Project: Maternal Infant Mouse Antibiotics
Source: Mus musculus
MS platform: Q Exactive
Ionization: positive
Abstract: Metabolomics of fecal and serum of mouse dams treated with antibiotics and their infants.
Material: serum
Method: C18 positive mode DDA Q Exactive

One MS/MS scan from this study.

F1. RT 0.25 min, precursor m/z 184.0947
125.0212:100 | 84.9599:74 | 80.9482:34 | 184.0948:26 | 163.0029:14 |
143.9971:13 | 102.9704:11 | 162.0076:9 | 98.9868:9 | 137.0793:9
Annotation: Tentatively Carnitine, C[N+](C)(C)CC(O)CC(=O)O (C7H15NO3, [M+Na]+). Some main peaks are unassigned, so the spectrum may be mixed.
